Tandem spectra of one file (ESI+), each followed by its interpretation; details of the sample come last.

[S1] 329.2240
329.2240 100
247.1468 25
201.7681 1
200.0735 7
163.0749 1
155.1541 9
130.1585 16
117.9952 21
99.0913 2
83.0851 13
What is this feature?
Tentative formulas, best first: C17H33N2O2S+ 0.85. Top candidate: [M+H]+ of C17H32N2O2S. Assuming C17H33N2O2S+: assigned ions: 247.1468 C11H23N2O2S+, 200.0735 C9H14NO2S+, 163.0749 C10H11O2+, 155.1541 C9H19N2+, 130.1585 C8H20N+, 117.9952 C3H4NO2S+, 99.0913 C5H11N2+, 83.0851 C6H11+. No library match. It comes off at 7.7 min.

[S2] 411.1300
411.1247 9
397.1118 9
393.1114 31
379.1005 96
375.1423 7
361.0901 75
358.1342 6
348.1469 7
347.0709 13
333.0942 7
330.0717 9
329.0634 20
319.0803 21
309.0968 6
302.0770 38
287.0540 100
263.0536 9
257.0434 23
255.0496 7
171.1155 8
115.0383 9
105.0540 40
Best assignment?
Fragments with one fitting formula: 171.1155 C13H15+, 115.0383 C5H7O3+, 105.0540 C4H9O3+. Formula: undetermined. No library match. It comes off at 5.4 min.

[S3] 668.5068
605.4373 56 C36H61O7+ loss of C2H9NO
549.3757 5
385.7414 4
313.2719 81 C19H37O3+
301.1701 4
293.1727 26 C17H25O4+
237.1111 100 C13H17O4+
219.1008 6 C13H15O3+
209.1163 64 C12H17O3+
182.0022 4
181.0484 8 C9H9O4+
108.1419 3
102.9370 3
85.1009 3
What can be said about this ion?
Best ion formula, uncertain: C38H70NO8+. It comes off at 12.4 min.

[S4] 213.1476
195.1373 60 C12H19O2+ loss of H2O
172.1689 65
171.1371 3
145.0423 2
143.9962 11
139.0748 12 C8H11O2+ loss of C4H10O
127.0748 100 C7H11O2+ loss of C5H10O
120.9801 3
88.9527 4
88.0752 22
84.9595 16
83.0852 4
81.0697 3
What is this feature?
Ion C12H21O3+, likely [M+H]+ of C12H20O3; structure open. It comes off at 8.7 min.

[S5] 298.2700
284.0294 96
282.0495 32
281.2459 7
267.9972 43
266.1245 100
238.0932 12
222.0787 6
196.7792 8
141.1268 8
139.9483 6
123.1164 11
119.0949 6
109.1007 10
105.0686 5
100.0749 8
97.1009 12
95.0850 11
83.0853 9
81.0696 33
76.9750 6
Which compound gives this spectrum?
Fragments with one fitting formula: 97.1009 C7H13+, 95.0850 C7H11+, 83.0853 C6H11+, 81.0696 C6H9+. Formula: undetermined. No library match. It comes off at 10.5 min.

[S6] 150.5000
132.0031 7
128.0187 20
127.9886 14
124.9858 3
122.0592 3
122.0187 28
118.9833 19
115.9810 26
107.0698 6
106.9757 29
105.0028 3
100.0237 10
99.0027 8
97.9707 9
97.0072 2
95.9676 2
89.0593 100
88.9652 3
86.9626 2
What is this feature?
Formula: undetermined. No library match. It comes off at 1.1 min.

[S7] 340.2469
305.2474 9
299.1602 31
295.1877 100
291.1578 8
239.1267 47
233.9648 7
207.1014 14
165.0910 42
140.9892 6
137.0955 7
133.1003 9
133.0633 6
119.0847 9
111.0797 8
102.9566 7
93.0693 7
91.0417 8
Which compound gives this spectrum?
The ion is C19H34NO4+. It comes off at 10.4 min.

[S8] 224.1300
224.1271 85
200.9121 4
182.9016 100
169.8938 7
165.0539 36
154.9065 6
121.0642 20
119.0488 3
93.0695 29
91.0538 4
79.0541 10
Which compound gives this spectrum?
Formula: undetermined. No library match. It comes off at 0.9 min.

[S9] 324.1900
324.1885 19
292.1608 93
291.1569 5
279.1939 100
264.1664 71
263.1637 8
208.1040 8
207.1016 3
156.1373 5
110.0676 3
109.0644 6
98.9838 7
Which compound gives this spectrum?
Fragments with one fitting formula: 156.1373 C9H18NO+, 109.0644 C7H9O+. Formula: undetermined. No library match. It comes off at 10.2 min.

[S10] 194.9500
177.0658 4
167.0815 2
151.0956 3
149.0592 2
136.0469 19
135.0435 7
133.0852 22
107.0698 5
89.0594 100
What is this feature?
Formula: undetermined. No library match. It comes off at 0.6 min.

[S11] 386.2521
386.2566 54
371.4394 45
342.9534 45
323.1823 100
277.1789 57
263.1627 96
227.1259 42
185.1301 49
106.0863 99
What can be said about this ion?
Best ion formula, uncertain: C20H36NO6+. Another ion of the same compound would help confirm this. It comes off at 9.5 min.

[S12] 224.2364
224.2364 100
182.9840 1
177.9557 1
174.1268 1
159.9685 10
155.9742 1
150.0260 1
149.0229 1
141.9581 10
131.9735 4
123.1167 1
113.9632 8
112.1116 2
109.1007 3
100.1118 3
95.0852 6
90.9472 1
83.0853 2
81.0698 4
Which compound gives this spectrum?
Reads as inorganic or metal-containing ion. It comes off at 7.9 min.

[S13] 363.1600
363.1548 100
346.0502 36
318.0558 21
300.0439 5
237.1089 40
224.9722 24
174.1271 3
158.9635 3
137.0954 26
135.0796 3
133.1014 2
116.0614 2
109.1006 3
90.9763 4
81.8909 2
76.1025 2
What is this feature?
Fragments with one fitting formula: 137.0954 C9H13O+, 135.0796 C9H11O+, 109.1006 C8H13+. Formula: undetermined. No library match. It comes off at 10.1 min.

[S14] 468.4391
367.2743 11
229.1787 5 C13H25O3+
228.1949 100 C13H26NO2+
226.1792 63 C13H24NO2+
212.2001 11 C13H26NO+
211.1674 20 C13H23O2+
193.1577 43 C13H21O+
180.1738 11 C12H22N+
175.1472 65 C13H19+
163.1477 12 C12H19+
147.1161 6 C11H15+
133.1006 13 C10H13+
121.1007 10 C9H13+
119.0850 13 C9H11+
111.0798 7 C7H11O+
109.1008 41 C8H13+
105.0695 5 C8H9+
97.1007 25 C7H13+
97.0645 11 C6H9O+
95.0852 58 C7H11+
83.0853 27 C6H11+
81.0698 15 C6H9+
Which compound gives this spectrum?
Best ion formula, uncertain: C29H58NO3+. This spectrum alone may not be enough to confirm it. It comes off at 12.0 min.
Candidates for C29H57NO3 [M+H]+, with the chance of each: CCCCCCCCCCCCCCCCCC(=O)OCCN1C(C)(C)CC(O)CC1(C)C, p=0.35; something else, p=0.65

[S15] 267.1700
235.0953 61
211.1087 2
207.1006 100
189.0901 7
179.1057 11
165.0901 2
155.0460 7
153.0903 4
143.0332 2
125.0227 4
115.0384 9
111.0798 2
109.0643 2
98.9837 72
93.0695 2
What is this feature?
[M+H]+ of C12H27O4P; best candidate, uncertain: Tributyl phosphate, CCCCOP(=O)(OCCCC)OCCCC. Some main peaks are unassigned, so the spectrum may be mixed. It comes off at 10.2 min.

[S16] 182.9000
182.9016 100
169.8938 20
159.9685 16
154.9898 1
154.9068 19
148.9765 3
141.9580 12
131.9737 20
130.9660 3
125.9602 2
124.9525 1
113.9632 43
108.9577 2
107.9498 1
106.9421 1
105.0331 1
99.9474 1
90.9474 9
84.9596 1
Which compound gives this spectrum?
Reads as inorganic or metal-containing ion. It comes off at 1.5 min.

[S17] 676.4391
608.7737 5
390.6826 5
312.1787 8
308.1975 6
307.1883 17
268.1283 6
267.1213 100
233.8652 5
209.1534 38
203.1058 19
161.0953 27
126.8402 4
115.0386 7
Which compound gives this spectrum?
Tentative formulas, best first: C38H62NO9+ 0.77. Top candidate: [M+H]+ of C38H61NO9. Assuming C38H62NO9+: fragments: 312.1787 C16H26NO5+, 307.1883 C18H27O4+, 267.1213 C14H19O5+, 209.1534 C13H21O2+, 203.1058 C13H15O2+, 161.0953 C11H13O+, 115.0386 C5H7O3+. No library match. It comes off at 11.4 min.

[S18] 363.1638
345.1697 5
303.1577 3
303.1220 3
300.8372 2
299.1576 3
289.1421 3
285.1126 3
261.1427 2
259.1153 5
257.1157 5
243.0997 3
225.1265 3
217.0862 2
211.1116 3
201.0900 4
191.0907 13 C8H15O5+
173.0800 31 C8H13O4+
155.0696 54 C8H11O3+
145.1001 3
105.0542 21 C4H9O3+
87.0438 100 C4H7O2+
82.0493 2
What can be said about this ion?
[M+H]+ of C16H26O9; best candidate, uncertain: CC(O)CC(=O)OC(C)CC(=O)OC(C)CC(=O)OC(C)CC(=O)O. Likely class: Carboxylic acids and derivatives. It comes off at 6.2 min.
Candidates for C16H26O9 [M+H]+, with the chance of each: CC(O)CC(=O)OC(C)CC(=O)OC(C)CC(=O)OC(C)CC(=O)O, p=0.63; something else, p=0.37

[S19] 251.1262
251.1268 34 C14H19O4+ (precursor)
223.0745 5
219.1008 100 C13H15O3+ loss of CH4O
209.1164 27 C12H17O3+ loss of C2H2O
203.0695 25 C12H11O3+ loss of C2H8O
195.1143 6
191.1057 87 C12H15O2+ loss of C2H4O2
177.0902 53 C11H13O2+ loss of C3H6O2
167.0702 24 C9H11O3+ loss of C5H8O
163.1111 64 C11H15O+ loss of C3H4O3
163.0383 24 C9H7O3+ loss of C5H12O
149.0956 76 C10H13O+
145.1007 8 C11H13+
135.1162 5 C10H15+
135.0793 5 C9H11O+
135.0432 18 C8H7O2+
121.1006 14 C9H13+
115.0384 20 C5H7O3+
111.0434 17 C6H7O2+
107.0850 7 C8H11+
107.0487 33 C7H7O+
93.0691 13 C7H9+
Best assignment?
Ion C14H19O4+, likely [M+H]+ of C14H18O4; structure open. It comes off at 10.1 min.

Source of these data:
Source given for the study: environmental samples
Instrument: Q Exactive
Sample metadata: setting: Amazon rain-forest soil; material: soil dissolved organic matter; method: C18 reverse phase, positive mode, Q Exactive; extract: solid phase extraction (PPL), methanol
Project: Soil DOM
